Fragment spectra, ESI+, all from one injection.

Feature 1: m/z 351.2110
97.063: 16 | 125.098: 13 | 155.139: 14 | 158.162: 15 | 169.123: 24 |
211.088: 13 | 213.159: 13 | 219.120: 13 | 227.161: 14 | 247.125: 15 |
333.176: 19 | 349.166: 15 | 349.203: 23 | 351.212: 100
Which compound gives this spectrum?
Tentative composition C18H32NaO5+. This ion alone may not settle the call. It comes off at 267 s.

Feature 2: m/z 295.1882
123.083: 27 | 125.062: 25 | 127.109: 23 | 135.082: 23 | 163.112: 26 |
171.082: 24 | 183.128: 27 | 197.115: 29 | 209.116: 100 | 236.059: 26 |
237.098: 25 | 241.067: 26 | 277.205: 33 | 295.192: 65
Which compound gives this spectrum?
Tentative composition C17H27O4+. This scan alone may not settle the call. Much of the strong signal is not assigned to this ion. It comes off at 230 s.

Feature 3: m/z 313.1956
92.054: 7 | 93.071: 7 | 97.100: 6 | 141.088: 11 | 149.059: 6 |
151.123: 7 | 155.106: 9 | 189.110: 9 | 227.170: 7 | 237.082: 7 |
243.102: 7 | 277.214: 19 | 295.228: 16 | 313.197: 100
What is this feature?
Tentative composition C15H30NaO5+. This ion alone may not settle the call. It comes off at 249 s.

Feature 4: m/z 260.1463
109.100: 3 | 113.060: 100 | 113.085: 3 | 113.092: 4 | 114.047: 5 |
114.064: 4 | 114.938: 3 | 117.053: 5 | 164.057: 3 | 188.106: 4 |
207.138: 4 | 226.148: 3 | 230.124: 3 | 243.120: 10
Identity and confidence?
Losses from the precursor: NH3 to 243.120. Tentative composition C12H22NO5+. This scan alone may not settle the call. Estimated probability 0.85. It comes off at 271 s.

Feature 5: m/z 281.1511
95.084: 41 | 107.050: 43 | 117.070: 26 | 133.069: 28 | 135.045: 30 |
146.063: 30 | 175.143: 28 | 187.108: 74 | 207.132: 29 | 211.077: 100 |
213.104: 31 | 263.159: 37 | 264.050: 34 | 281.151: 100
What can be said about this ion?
Tentative composition C19H21O2+. This scan alone may not settle the call. Much of the strong signal is not assigned to this ion. It comes off at 274 s.

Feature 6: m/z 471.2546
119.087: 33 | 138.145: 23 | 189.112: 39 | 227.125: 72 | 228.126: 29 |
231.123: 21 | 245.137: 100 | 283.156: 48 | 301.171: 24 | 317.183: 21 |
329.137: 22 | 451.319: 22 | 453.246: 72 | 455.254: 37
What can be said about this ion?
Losses from the precursor: H2O to 453.246. Formula: undetermined. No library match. It comes off at 281 s.

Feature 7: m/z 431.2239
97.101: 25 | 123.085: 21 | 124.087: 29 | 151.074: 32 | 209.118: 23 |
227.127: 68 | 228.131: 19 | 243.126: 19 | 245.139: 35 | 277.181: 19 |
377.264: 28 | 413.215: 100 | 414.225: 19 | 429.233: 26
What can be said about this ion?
Losses from the precursor: H2O to 413.215. Small ions: 97.101 C7H13+. Tentative formulas, best first: C23H29F2N4O2+ (score 0.11, explains 82%). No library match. It comes off at 247 s.

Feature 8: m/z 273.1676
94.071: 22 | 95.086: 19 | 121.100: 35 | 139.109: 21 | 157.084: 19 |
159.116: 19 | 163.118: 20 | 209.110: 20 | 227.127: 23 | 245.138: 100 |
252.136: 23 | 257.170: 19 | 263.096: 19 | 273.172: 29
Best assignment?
Losses from the precursor: C2H4 to 245.138, C2H6O to 227.127. Tentative formulas, best first: C14H25O5+ (score 0.13, explains 40%). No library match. It comes off at 259 s.

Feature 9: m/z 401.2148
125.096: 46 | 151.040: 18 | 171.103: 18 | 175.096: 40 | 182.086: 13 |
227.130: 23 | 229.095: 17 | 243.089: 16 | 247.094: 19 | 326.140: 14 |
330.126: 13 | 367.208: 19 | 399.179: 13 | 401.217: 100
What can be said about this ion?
Tentative composition C20H33O8+. This ion alone may not settle the call. It comes off at 244 s.

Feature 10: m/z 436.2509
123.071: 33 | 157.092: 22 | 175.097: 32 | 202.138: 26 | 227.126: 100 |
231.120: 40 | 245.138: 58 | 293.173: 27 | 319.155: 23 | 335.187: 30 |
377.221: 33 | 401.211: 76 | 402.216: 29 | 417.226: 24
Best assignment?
Losses from the precursor: H2O + NH3 to 401.211. The ion is C20H38NO9+. This scan alone may not settle the call. Estimated probability 0.95. It comes off at 245 s.

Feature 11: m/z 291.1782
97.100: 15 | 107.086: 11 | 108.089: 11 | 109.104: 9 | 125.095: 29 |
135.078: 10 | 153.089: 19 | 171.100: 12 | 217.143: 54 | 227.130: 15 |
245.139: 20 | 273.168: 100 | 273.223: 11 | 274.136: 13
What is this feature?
Losses from the precursor: H2O to 273.168, C2H6O to 245.139. Likely formula C14H26O6 ([M+H]+, ion C14H27O6+). This scan alone may not settle the call. Estimated probability 0.70. It comes off at 240 s.
Chance of each structure for C14H26O6 [M+H]+: 9-O-(2,3-dihydroxypropyl) 1-O-ethyl nonanedioate, CCOC(=O)CCCCCCCC(=O)OCC(O)CO (in silico) (11%); diethyl 2,3-dihydroxy-2,3-di(propan-2-yl)butanedioate, CCOC(=O)C(O)(C(C)C)C(O)(C(=O)OCC)C(C)C (4%); something else (85%)

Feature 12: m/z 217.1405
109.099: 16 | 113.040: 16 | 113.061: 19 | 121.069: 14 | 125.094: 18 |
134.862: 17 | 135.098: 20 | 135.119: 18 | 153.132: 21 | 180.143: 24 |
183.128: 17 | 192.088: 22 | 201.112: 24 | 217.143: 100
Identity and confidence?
Tentative composition C11H21O4+. This scan alone may not settle the call. It comes off at 235 s.

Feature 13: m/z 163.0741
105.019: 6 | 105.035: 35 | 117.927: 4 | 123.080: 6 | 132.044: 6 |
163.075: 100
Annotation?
Tentative composition C10H11O2+. Estimated probability 0.54. It comes off at 245 s.
Chance of each structure for C10H10O2 [M+H]+: Allyl benzoate, C=CCOC(=O)c1ccccc1 (34%); something else (66%)

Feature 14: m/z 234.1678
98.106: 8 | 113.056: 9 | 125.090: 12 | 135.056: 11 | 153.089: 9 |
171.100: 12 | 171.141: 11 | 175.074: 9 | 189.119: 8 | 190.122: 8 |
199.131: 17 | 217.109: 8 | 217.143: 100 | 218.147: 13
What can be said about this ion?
Losses from the precursor: NH3 to 217.143, H2O + NH3 to 199.131. [M+NH4]+ of C11H20O4; best candidate, uncertain: azelaic acid monoethyl ester, CCOC(=O)CCCCCCCC(=O)O. This scan alone may not settle the call. Estimated probability 0.62. It comes off at 258 s.
Chance of each structure for C11H20O4 [M+NH4]+: azelaic acid monoethyl ester, CCOC(=O)CCCCCCCC(=O)O (62%); something else (38%)

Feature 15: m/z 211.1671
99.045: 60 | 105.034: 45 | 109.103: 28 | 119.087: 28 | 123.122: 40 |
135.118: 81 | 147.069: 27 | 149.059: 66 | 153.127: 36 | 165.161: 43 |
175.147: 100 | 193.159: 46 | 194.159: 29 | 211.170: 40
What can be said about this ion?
Losses from the precursor: 2 H2O to 175.147, CH2O2 to 165.161. Fragment formulas: 175.147 C13H19+, 135.118 C10H15+, 99.045 C5H7O2+. Tentative composition C13H23O2+. It comes off at 235 s.

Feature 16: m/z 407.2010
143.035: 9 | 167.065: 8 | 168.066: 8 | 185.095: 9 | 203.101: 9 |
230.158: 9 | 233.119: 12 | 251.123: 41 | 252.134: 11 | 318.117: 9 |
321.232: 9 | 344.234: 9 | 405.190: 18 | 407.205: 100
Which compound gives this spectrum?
Tentative formulas, best first: C17H31N2O9+ (score 0.16, explains 82%). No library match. It comes off at 220 s.

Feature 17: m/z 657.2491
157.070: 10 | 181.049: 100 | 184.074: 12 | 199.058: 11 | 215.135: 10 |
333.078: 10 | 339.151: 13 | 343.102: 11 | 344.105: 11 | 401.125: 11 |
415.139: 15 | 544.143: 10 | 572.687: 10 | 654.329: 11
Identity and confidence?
Tentative composition C34H41O13+. This scan alone may not settle the call. Estimated probability 0.76. It comes off at 224 s.

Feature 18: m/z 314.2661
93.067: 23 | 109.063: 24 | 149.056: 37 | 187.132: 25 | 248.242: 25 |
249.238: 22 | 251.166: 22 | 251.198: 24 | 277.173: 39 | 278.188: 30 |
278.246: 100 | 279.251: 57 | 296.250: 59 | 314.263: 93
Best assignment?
Losses from the precursor: 2 H2O to 278.246. Formula: undetermined. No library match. It comes off at 269 s.

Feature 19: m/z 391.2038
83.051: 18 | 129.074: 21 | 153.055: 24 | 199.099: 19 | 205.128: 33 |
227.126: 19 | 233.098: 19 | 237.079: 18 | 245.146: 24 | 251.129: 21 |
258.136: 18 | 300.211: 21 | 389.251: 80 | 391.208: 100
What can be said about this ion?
Losses from the precursor: C6H10O4 to 245.146. Formula: undetermined. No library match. It comes off at 221 s.

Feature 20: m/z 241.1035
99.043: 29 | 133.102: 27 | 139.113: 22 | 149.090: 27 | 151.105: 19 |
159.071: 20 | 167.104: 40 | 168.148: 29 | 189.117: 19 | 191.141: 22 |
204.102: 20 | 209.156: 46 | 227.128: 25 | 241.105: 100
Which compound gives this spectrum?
Losses from the precursor: C2H2O3 to 167.104. Formula: undetermined. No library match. It comes off at 221 s.

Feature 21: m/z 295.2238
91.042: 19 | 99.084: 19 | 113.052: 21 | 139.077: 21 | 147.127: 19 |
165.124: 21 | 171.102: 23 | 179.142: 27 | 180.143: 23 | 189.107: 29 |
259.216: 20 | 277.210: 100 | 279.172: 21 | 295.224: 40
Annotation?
Tentative composition C18H31O3+. This scan alone may not settle the call. It comes off at 250 s.

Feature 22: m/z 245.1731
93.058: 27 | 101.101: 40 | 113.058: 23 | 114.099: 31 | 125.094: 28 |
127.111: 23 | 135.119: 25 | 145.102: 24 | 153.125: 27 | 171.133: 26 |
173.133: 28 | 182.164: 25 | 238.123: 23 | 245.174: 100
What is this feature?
Tentative composition C13H25O4+. This scan alone may not settle the call. Much of the strong signal is not assigned to this ion. It comes off at 277 s.

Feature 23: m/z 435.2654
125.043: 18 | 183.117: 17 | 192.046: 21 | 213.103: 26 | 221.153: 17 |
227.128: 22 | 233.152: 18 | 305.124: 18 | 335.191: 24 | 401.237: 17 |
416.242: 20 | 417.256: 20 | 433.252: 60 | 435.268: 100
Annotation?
Losses from the precursor: H2O to 417.256. Tentative formulas, best first: C27H35N2O3+ (score 0.49, explains 81%); C24H39N2O3S+ (score 0.28, explains 86%); C20H39N2O8+ (score 0.08, explains 81%). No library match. It comes off at 266 s.

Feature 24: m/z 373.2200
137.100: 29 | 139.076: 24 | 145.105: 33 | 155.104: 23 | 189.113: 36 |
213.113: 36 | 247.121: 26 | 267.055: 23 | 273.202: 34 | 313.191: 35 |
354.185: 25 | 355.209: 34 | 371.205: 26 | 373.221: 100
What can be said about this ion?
Losses from the precursor: H2O to 355.209. Tentative composition C19H33O7+. This ion alone may not settle the call. Much of the strong signal is not assigned to this ion. It comes off at 236 s.

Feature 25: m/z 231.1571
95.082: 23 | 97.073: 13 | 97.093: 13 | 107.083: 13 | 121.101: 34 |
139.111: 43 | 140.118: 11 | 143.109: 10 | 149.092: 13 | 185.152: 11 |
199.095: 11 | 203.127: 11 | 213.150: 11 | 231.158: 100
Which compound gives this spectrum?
Losses from the precursor: C2H4 to 203.127, CH2O2 to 185.152. The ion is C12H23O4+. This scan alone may not settle the call. It comes off at 282 s.

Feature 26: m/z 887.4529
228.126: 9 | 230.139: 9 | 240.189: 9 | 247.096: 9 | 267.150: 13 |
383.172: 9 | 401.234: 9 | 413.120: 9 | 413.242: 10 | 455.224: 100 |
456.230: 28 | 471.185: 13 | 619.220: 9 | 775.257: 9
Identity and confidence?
Tentative composition C42H72NaO18+. It comes off at 261 s.

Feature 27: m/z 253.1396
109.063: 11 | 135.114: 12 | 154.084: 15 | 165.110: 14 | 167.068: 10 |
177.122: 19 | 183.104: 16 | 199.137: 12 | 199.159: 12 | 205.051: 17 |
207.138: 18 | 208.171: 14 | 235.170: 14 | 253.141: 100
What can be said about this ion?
Tentative composition C12H22NaO4+. This ion alone may not settle the call. It comes off at 282 s.

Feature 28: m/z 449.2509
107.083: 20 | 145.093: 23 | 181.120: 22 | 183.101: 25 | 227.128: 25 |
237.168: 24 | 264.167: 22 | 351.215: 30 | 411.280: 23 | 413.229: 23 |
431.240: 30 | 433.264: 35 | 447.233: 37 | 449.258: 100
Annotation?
Losses from the precursor: H2O to 431.240, 2 H2O to 413.229. Tentative composition C25H37O7+. This scan alone may not settle the call. Much of the strong signal is not assigned to this ion. It comes off at 265 s.

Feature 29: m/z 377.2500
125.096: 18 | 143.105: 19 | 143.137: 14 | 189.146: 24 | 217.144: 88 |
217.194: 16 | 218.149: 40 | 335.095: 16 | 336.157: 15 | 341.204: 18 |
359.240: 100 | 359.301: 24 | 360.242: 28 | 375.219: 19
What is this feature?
Losses from the precursor: H2O to 359.240. Tentative composition C19H37O7+. This scan alone may not settle the call. Much of the strong signal is not assigned to this ion. It comes off at 237 s.

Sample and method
Sample origin: Homo sapiens
Mass spectrometer: maXis
Preparation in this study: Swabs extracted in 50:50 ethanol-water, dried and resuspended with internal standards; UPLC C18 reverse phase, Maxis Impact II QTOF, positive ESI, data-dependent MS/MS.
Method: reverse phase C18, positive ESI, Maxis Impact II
Time: Week 3
Clinical group: healthy
Material: skin swab, upper back
Dataset: Lululemon clothes study
Keywords: clothes, beauty
